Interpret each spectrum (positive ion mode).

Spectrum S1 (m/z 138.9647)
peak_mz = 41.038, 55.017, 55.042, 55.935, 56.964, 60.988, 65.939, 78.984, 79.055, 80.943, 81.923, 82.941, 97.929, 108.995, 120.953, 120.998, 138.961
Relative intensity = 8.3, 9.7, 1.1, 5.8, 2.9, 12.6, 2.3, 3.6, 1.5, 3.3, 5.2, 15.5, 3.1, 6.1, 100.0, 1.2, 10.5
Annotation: Likely inorganic or metal-containing ion.

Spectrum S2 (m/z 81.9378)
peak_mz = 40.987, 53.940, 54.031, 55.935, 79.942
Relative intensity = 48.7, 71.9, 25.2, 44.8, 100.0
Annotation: Likely inorganic or metal-containing ion.

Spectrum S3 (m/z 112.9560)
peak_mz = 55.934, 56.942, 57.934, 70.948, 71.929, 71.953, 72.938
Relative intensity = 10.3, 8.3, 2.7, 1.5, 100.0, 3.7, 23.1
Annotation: Likely inorganic or metal-containing ion.

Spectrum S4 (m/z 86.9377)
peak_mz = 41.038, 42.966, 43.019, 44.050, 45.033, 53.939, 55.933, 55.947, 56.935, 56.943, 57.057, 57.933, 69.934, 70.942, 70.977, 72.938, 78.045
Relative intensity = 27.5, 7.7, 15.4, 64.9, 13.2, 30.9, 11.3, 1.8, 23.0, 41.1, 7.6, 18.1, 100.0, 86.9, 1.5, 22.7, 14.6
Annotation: Unassigned.

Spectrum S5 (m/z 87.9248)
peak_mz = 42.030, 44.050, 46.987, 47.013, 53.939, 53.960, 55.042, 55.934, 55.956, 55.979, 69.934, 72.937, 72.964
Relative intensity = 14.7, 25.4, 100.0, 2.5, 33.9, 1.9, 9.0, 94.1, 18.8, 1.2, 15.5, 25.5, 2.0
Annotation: Likely inorganic or metal-containing ion.

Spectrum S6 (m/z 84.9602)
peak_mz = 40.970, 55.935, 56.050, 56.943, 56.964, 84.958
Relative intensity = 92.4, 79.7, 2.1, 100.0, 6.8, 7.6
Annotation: Likely inorganic or metal-containing ion.

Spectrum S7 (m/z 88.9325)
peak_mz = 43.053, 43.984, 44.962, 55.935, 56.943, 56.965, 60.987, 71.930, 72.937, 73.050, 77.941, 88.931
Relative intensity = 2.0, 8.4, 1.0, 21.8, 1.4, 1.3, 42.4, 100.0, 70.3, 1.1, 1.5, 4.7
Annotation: Likely inorganic or metal-containing ion.

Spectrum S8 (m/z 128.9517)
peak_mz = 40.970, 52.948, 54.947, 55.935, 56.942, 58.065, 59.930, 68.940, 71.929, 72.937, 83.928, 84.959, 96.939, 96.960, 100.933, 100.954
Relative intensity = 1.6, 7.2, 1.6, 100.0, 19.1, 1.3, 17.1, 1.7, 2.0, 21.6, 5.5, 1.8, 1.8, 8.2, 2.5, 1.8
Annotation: Likely inorganic or metal-containing ion.

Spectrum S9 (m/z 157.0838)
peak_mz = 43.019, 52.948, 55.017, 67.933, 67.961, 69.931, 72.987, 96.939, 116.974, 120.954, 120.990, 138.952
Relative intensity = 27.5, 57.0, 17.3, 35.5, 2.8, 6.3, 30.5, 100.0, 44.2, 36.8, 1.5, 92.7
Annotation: Likely inorganic or metal-containing ion. A better scan would help confirm this.

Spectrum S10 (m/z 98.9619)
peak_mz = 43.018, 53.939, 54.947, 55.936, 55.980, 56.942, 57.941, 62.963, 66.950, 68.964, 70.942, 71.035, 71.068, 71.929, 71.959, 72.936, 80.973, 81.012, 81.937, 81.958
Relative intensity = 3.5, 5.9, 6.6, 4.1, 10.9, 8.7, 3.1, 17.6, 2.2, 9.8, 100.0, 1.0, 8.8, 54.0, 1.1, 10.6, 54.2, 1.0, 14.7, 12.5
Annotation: Likely inorganic or metal-containing ion.

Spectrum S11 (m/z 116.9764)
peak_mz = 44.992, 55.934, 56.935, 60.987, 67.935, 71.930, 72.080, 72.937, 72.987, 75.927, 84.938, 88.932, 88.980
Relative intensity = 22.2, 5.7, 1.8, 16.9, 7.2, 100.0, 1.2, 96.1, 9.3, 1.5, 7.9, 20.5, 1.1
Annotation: Likely inorganic or metal-containing ion.

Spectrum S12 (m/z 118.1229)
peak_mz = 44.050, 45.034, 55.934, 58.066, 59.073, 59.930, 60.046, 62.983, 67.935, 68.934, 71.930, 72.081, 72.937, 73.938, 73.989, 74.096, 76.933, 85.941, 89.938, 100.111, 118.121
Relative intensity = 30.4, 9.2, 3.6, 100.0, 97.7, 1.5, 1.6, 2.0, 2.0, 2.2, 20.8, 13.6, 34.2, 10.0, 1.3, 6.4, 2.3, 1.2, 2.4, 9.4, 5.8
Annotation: Likely N,N-Diethylethanolamine, CCN(CC)CCO (C6H15NO, [M+H]+).
Ranked candidates for C6H15NO [M+H]+: N,N-Diethylethanolamine, CCN(CC)CCO 0.83; not listed 0.17
Assigned peaks: 118.121 precursor; 100.111 C6H14N+ (H2O lost); 74.096 C4H12N+ (C2H4O lost); 72.081 C4H10N+ (C2H6O lost); 58.066 C3H8N+ (C3H8O lost); 45.034 C2H5O+ (C4H11N lost); 44.050 C2H6N+ (C4H10O lost)

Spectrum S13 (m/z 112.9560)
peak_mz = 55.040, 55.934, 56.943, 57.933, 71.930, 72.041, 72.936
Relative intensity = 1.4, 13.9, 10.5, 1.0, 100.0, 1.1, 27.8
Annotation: Likely inorganic or metal-containing ion.

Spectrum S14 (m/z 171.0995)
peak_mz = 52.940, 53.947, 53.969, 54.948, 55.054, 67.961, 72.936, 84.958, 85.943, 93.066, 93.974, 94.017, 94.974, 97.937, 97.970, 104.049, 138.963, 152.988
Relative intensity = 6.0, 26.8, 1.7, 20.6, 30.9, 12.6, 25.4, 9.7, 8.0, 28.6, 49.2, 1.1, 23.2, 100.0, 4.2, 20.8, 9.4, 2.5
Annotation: By mass alone: 55.054 C4H7+.

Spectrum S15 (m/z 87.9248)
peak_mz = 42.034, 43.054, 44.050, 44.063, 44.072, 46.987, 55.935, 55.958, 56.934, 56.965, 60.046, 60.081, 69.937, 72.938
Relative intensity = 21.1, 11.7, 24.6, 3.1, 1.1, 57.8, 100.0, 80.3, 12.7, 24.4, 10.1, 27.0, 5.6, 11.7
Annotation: Likely inorganic or metal-containing ion.

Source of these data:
Species: Homo sapiens
Instrument: 6545 Q-TOF LC/MS
Sample metadata: dose: 25 uL injection
Project: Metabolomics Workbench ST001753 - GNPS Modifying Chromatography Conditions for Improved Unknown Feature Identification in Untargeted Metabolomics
Keywords: GNPS
Accession: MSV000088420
